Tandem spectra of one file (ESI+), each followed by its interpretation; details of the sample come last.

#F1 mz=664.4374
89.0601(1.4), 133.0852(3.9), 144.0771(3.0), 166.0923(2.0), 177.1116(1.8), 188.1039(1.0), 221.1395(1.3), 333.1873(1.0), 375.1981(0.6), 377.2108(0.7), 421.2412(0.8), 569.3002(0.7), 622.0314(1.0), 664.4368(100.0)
By mass alone: 144.0771 C5H10N3O2+, 89.0601 C4H9O2+. Often a marker: 89.0601 (polyethylene glycol unit); isomers are possible. Elutes at 9.5 min.

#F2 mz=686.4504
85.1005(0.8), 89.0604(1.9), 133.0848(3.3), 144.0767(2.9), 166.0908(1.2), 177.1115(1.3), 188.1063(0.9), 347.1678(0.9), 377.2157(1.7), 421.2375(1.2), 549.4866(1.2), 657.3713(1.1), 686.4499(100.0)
By mass alone: 144.0767 C5H10N3O2+, 89.0604 C4H9O2+. Often a marker: 89.0604 (polyethylene glycol unit); isomers are possible. Elutes at 9.5 min.

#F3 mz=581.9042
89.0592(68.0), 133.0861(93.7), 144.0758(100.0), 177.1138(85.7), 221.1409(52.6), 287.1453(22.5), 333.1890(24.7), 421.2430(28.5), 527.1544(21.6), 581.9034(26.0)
By mass alone: 133.0861 C6H13O3+, 89.0592 C4H9O2+. Often a marker: 133.0861 (polyethylene glycol unit), 89.0592 (polyethylene glycol unit); isomers are possible. Elutes at 9.0 min.

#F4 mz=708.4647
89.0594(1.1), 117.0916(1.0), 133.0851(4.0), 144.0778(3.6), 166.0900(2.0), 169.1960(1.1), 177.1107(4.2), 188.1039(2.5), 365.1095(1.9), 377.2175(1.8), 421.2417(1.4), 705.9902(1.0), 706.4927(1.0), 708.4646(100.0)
By mass alone: 169.1960 C12H25+, 117.0916 C6H13O2+, 89.0594 C4H9O2+. Often a marker: 89.0594 (polyethylene glycol unit); isomers are possible. Elutes at 9.5 min.

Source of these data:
Source given for the study: food metagenome
Instrument: maXis
Method: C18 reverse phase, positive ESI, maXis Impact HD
Material: food
Extract: ethanol-water
Study: GFOP - Food - Plate1-26;28
Keywords: Food, Global FoodOmics, GFOP, Beverage
